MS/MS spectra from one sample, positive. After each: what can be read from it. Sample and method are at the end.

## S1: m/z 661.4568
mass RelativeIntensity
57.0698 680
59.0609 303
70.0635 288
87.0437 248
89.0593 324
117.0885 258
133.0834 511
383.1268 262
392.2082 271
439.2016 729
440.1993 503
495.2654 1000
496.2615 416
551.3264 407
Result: Low-mass fragments fit 89.0593 C4H9O2+, 87.0437 C4H7O2+, 70.0635 C4H8N+, 59.0609 C2H7N2+, 57.0698 C4H9+. It comes off at 196 s.

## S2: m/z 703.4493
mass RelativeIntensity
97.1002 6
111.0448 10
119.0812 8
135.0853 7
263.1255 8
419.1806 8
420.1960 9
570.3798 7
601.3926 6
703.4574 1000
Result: Ion C42H64NaO7+, likely [M+Na]+ of C42H64O7; structure open. This scan alone may not settle the call. It comes off at 198 s.
Possible structures for C42H64O7 [M+Na]+ (probability): 35% CCCCCCCCCCCCCCCCCC(=O)OCC(O)C1OC(c2ccc(C)c(C)c2)OC2COC(c3ccc(C)c(C)c3)OC21; 65% none of these
Assigned peaks: 97.1002 C7H13+; 111.0448 C6H7O2+; 419.1806 C24H28NaO5+; 601.3926 C39H53O5+; 703.4574 C42H64NaO7+ precursor

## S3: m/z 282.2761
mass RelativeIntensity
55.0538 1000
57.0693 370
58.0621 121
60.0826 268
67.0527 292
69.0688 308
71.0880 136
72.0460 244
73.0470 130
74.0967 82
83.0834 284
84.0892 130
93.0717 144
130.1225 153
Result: A weak lead: FA 18:1 amide, C18H35NO, [M+H]+. This scan alone may not settle the call. It comes off at 180 s.
Assigned peaks: 55.0538 C4H7+; 57.0693 C4H9+; 67.0527 C5H7+; 69.0688 C5H9+; 74.0967 C4H12N+; 130.1225 C7H16NO+

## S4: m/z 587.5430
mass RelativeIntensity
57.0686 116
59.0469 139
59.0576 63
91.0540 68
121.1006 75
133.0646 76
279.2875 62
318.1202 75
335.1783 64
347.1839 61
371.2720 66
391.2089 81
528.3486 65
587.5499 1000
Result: Tentative composition C36H72N2NaO2+. Another ion of the same compound would help confirm this. It comes off at 178 s.

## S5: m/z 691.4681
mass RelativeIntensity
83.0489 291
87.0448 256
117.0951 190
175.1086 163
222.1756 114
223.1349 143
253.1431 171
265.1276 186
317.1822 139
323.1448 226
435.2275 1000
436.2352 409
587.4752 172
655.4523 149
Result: Tentative composition C40H65O9+. The selected precursor is its M+2 isotope peak. It comes off at 194 s.

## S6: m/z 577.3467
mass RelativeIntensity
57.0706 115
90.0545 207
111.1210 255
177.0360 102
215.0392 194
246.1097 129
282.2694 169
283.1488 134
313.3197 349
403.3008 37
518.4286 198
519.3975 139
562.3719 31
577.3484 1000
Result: Low-mass fragments fit 90.0545 C3H8NO2+, 57.0706 C4H9+. It comes off at 182 s.

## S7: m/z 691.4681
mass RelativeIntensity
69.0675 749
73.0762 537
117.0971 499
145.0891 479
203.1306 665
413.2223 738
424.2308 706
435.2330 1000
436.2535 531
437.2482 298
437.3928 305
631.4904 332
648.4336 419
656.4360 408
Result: Tentative composition C40H65O9+. The selected precursor is its M+2 isotope peak. It comes off at 194 s.

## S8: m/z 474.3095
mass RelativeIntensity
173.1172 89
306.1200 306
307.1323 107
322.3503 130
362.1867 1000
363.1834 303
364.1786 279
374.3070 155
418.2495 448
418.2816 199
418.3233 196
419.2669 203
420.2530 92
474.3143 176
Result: Ion C28H45NO3P+, likely [M+H]+ of C28H44NO3P; structure open. This scan alone may not settle the call. It comes off at 178 s.
Possible structures for C28H44NO3P [M+H]+ (probability): 13% CC(C)(C)c1ccc(OP(N)(=O)Oc2ccc(C(C)(C)C)cc2C(C)(C)C)c(C(C)(C)C)c1 (in silico); 87% none of these
Assigned peaks: 362.1867 C20H29NO3P+; 418.2495 C24H37NO3P+; 419.2669 C25H40O3P+; 474.3143 C28H45NO3P+ precursor

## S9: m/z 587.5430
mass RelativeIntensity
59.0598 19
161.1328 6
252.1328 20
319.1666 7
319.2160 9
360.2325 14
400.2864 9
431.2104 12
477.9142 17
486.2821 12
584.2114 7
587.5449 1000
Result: Tentative composition C36H72N2NaO2+. Another ion of the same compound would help confirm this. It comes off at 178 s.

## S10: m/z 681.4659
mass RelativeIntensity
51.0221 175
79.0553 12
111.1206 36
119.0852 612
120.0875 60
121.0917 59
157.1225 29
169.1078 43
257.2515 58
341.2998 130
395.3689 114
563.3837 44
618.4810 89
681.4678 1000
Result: Tentative composition C35H70O10P+. It comes off at 200 s.
Assigned peaks: 51.0221 C4H3+; 119.0852 C9H11+; 157.1225 C9H17O2+; 563.3837 C33H56O5P+; 681.4678 C35H70O10P+ precursor

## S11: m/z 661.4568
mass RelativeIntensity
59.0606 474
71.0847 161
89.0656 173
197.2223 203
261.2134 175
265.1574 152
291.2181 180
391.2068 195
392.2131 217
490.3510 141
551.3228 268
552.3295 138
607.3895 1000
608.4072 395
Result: Low-mass fragments fit 71.0847 C5H11+, 59.0606 C2H7N2+. It comes off at 196 s.

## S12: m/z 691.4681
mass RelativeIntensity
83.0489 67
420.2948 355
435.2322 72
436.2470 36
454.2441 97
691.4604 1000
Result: Tentative composition C40H65O9+. The selected precursor is its M+2 isotope peak. It comes off at 194 s.

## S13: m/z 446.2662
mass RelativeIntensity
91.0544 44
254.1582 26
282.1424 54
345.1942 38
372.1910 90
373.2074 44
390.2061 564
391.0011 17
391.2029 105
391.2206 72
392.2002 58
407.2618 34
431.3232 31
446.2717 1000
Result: Mass differences fit C4H8 to 390.2061. Low-mass fragments fit 91.0544 C7H7+. Formula candidates: C22H41NO6P+ (score 0.25, explains 58%). It comes off at 179 s.

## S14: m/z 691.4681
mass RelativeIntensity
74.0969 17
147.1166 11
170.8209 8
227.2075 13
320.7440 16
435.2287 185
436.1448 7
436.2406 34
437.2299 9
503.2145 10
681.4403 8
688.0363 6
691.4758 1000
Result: Tentative composition C40H65O9+. The selected precursor is its M+2 isotope peak. It comes off at 191 s.

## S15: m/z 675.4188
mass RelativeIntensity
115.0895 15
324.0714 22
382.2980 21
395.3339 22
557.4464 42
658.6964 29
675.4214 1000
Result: Tentative composition C40H60NaO7+. This scan alone may not settle the call. It comes off at 193 s.

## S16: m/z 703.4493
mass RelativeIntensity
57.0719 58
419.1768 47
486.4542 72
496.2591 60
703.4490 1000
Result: Tentative composition C42H64NaO7+. This scan alone may not settle the call. It comes off at 200 s.

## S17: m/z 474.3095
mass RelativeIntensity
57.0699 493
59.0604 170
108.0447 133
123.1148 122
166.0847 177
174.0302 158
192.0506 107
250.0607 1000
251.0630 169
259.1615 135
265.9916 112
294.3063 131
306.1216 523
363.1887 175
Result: Ion C28H45NO3P+, likely [M+H]+ of C28H44NO3P; structure open. This scan alone may not settle the call. It comes off at 178 s.
Possible structures for C28H44NO3P [M+H]+ (probability): 13% CC(C)(C)c1ccc(OP(N)(=O)Oc2ccc(C(C)(C)C)cc2C(C)(C)C)c(C(C)(C)C)c1 (in silico); 87% none of these
Assigned peaks: 57.0699 C4H9+; 123.1148 C9H15+; 174.0302 C6H9NO3P+; 250.0607 C12H13NO3P+; 306.1216 C16H21NO3P+

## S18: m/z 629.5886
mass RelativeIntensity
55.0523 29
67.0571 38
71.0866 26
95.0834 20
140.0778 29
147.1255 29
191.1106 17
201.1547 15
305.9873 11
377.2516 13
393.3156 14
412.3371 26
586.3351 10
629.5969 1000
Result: Tentative composition C39H78N2NaO2+. Another ion of the same compound would help confirm this. It comes off at 201 s.

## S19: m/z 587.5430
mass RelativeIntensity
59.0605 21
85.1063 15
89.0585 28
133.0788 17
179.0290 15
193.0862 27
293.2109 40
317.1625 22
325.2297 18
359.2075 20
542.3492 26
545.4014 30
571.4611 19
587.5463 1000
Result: Ion formula C36H72N2NaO2+; adduct and structure open. Another ion of the same compound would help confirm this. It comes off at 178 s.

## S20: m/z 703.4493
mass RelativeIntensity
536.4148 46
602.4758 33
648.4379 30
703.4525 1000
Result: Ion C42H64NaO7+, likely [M+Na]+ of C42H64O7; structure open. This scan alone may not settle the call. It comes off at 200 s.
Possible structures for C42H64O7 [M+Na]+ (probability): 35% CCCCCCCCCCCCCCCCCC(=O)OCC(O)C1OC(c2ccc(C)c(C)c2)OC2COC(c3ccc(C)c(C)c3)OC21; 65% none of these

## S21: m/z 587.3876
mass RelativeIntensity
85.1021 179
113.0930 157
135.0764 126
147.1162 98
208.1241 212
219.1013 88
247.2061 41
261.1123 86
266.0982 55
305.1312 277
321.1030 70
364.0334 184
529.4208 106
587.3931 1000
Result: Low-mass fragments fit 85.1021 C6H13+. It comes off at 183 s.

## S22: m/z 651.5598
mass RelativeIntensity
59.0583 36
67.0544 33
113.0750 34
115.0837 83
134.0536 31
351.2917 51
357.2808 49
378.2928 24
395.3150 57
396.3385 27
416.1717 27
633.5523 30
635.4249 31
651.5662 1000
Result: Tentative composition C39H75N2O5+. This scan alone may not settle the call. It comes off at 184 s.

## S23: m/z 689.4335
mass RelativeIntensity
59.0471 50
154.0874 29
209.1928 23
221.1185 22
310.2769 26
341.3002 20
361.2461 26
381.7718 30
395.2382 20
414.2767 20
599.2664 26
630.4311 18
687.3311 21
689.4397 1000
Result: Low-mass fragments fit 154.0874 C8H12NO2+. It comes off at 195 s.

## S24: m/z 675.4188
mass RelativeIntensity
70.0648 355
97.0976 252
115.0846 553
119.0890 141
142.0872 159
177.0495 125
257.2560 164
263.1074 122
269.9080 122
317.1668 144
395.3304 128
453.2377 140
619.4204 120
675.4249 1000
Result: Low-mass fragments fit 142.0872 C7H12NO2+, 115.0846 C5H11N2O+, 70.0648 C4H8N+. It comes off at 193 s.

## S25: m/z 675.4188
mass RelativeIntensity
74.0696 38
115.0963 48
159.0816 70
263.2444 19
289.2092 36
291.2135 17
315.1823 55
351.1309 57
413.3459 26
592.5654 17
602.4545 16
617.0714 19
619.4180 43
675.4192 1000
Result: Tentative composition C40H60NaO7+. This scan alone may not settle the call. It comes off at 193 s.

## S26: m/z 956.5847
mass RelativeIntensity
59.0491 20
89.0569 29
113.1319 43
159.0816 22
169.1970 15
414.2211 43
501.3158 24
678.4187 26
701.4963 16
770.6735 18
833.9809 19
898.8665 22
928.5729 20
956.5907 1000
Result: Low-mass fragments fit 113.1319 C8H17+, 59.0491 C3H7O+. It comes off at 190 s.

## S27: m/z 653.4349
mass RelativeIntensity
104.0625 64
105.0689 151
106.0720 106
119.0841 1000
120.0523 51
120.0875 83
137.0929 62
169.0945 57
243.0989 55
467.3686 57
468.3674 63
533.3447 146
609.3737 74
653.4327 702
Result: Tentative composition C40H61O7+. Another ion of the same compound would help confirm this. It comes off at 193 s.
Assigned peaks: 105.0689 C8H9+; 119.0841 C9H11+; 243.0989 C15H15O3+; 467.3686 C28H51O5+; 533.3447 C31H49O7+; 609.3737 C37H53O7+; 653.4327 C40H61O7+ precursor

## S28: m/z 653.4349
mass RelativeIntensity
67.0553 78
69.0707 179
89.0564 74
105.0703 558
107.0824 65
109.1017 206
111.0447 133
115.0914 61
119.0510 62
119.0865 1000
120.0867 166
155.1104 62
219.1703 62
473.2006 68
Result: Tentative composition C40H61O7+. Another ion of the same compound would help confirm this. It comes off at 194 s.
Assigned peaks: 67.0553 C5H7+; 69.0707 C5H9+; 105.0703 C8H9+; 109.1017 C8H13+; 111.0447 C6H7O2+; 119.0865 C9H11+

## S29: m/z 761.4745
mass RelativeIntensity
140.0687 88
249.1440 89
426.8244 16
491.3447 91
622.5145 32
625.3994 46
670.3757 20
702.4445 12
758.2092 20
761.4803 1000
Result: Tentative composition C41H70NaO11+. Another ion of the same compound would help confirm this. It comes off at 186 s.
Assigned peaks: 249.1440 C13H22NaO3+; 491.3447 C31H48NaO3+; 625.3994 C36H58NaO7+; 761.4803 C41H70NaO11+ precursor

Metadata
Source: Antarctic bacteria
Instrument: Agilent QTOF
Treatment: untreated control
Medium: SCA
Study: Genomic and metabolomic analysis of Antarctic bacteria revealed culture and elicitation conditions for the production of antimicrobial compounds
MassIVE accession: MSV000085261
